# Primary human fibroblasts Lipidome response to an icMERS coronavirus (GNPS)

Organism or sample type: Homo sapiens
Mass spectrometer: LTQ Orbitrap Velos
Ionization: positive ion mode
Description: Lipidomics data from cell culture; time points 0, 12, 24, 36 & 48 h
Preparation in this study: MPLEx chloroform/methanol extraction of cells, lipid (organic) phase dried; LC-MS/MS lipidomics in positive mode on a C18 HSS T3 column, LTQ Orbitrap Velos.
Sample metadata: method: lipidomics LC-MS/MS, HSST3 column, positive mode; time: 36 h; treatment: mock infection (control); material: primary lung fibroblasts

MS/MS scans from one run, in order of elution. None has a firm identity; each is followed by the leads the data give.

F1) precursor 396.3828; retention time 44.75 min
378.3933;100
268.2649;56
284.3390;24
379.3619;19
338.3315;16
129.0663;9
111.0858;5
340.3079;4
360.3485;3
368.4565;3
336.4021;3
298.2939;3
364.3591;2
Ion formula probably C25H50NO2+. Much of the strong signal is not assigned to this ion.

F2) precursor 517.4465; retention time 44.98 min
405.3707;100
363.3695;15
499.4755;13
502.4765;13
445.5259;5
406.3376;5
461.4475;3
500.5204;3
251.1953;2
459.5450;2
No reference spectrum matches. Formula candidates: C30H61O6+ 0.18.

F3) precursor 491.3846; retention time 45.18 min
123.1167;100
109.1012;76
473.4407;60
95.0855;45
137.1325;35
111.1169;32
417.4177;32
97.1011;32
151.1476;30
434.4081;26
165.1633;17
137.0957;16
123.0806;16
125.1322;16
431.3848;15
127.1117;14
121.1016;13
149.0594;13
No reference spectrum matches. No confident formula. By mass alone: 137.1325 C10H17+, 123.1167 C9H15+, 111.1169 C8H15+, 109.1012 C8H13+, 95.0855 C7H11+.

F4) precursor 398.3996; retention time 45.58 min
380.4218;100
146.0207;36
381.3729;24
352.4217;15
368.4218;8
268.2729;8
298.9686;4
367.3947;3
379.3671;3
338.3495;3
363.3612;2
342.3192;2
Ion formula probably C25H52NO2+. Much of the strong signal is not assigned to this ion.

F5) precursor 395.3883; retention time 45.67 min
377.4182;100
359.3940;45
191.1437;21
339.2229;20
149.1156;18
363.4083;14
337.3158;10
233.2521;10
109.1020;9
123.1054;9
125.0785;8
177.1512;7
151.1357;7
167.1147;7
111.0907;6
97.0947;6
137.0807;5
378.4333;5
Composition C26H51O2+; not identified further. This scan alone may not settle the call. Much of the strong signal is not assigned to this ion.

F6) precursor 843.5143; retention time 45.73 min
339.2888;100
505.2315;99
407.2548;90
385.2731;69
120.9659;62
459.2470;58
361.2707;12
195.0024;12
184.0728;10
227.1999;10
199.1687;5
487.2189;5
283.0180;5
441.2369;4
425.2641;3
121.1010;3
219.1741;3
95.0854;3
Likely formula C46H77O10P ([M+Na]+, ion C46H77NaO10P+). Class: Glycerophospholipids. Estimated probability 0.87.

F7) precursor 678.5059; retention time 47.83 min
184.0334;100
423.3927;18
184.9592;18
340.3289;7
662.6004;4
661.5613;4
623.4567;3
Ion formula probably C36H73NO8P+. This scan alone may not settle the call.

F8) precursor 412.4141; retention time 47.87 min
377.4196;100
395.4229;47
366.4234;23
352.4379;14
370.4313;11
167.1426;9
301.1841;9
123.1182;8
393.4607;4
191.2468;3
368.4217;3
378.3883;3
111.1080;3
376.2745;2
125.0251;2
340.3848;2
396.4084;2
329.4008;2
Ion formula probably C26H54NO2+. Much of the strong signal is not assigned to this ion.

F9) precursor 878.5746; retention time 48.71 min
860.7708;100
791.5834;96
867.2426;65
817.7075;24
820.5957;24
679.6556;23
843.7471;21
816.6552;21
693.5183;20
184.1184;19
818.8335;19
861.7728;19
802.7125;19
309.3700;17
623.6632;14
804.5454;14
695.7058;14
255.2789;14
Ion formula probably C45H85NO13P+. Much of the strong signal is not assigned to this ion.

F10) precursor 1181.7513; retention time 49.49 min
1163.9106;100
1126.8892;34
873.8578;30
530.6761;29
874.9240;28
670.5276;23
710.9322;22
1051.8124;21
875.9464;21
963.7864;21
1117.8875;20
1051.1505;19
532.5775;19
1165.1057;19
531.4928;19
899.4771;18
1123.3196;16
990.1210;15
Ion formula probably C59H109N2O21+. Much of the strong signal is not assigned to this ion.

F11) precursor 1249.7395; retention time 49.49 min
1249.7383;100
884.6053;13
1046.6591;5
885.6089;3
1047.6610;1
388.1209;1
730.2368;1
[M+Na]+ of C60H110N2O23; a weak lead is CCCCCCCCCCCCCC=CC(O)C(COC1OC(CO)C(OC2OC(CO)C(OC3OC(CO)C(O)C(O)C3NC(C)=O)C(OC3OC(CO)C(O)C(O)C3O)C2O)C(O)C1O)NC(=O)CCCCCCCCCCCCCCC or something close to it. Class: Sphingolipids. Estimated probability 0.52.

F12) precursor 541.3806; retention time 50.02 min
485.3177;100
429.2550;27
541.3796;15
Ion formula probably C34H54O3P+. Estimated probability 0.52.

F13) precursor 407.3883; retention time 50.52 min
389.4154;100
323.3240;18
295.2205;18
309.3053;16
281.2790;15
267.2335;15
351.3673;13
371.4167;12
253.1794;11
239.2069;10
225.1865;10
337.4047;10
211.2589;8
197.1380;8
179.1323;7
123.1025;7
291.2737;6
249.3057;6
Composition C27H51O2+; not identified further. This scan alone may not settle the call. Much of the strong signal is not assigned to this ion.

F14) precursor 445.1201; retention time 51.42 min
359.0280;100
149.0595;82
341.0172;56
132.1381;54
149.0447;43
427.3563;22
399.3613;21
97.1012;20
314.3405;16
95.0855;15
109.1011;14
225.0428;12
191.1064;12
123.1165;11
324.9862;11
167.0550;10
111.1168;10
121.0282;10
Likely siloxane background ion. Estimated probability 0.95.

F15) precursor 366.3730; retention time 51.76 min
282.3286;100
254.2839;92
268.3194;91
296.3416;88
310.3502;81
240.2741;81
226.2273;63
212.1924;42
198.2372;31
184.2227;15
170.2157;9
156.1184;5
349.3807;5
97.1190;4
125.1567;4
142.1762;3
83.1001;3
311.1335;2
Ion formula probably C24H48NO+. Estimated probability 0.74.

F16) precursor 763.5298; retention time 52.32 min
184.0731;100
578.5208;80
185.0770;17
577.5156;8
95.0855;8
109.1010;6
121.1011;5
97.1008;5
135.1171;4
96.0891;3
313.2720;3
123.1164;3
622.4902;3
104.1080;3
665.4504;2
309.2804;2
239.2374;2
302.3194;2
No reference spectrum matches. No confident formula. By mass alone: 121.1011 C9H13+, 109.1010 C8H13+, 95.0855 C7H11+.

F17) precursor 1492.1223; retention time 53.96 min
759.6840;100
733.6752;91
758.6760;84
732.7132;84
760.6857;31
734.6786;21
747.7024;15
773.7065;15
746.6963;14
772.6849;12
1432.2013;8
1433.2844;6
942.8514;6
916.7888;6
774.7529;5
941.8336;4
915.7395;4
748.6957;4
Ion formula probably C82H161N2O16P2+. This ion alone may not settle the call. Much of the strong signal is not assigned to this ion.

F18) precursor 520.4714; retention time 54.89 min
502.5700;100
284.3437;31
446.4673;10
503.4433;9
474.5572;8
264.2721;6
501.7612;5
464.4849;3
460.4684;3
Composition C33H62NO3+; not identified further. This scan alone may not settle the call. Much of the strong signal is not assigned to this ion.

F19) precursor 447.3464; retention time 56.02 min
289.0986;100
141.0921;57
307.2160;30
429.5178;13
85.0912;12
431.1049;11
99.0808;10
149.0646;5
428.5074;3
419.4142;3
Ion formula probably C28H47O4+. Much of the strong signal is not assigned to this ion.

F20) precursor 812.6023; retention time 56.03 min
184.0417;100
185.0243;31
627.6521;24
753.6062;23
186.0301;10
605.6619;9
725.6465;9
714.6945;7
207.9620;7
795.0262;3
Ion formula probably C46H85NO8P+. The selected precursor is its M+2 isotope peak.

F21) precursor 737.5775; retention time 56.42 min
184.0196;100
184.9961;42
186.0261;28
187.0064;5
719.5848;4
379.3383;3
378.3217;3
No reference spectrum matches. Formula candidates: C39H82N2O8P+ 0.10.

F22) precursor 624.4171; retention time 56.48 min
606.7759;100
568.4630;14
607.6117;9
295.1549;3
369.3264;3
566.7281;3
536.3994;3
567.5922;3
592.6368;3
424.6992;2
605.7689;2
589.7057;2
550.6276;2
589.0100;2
Ion formula probably C38H59NO4P+. This ion alone may not settle the call. Much of the strong signal is not assigned to this ion.

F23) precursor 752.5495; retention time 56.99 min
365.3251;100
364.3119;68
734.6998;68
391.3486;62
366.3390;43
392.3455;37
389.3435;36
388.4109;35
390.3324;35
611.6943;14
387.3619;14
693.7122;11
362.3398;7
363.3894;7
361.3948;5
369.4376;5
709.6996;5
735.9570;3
Ion formula probably C43H77NO7P+. The selected precursor is its M+2 isotope peak.

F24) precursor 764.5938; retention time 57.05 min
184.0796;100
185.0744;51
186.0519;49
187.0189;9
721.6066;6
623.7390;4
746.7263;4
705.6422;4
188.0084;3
Ion formula probably C45H83NO6P+.

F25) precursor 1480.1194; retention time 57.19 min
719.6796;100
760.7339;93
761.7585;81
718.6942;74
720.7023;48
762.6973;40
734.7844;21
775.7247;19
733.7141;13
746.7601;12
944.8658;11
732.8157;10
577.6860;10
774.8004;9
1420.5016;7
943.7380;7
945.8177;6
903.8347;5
Ion formula probably C82H161O17P2+. Much of the strong signal is not assigned to this ion.
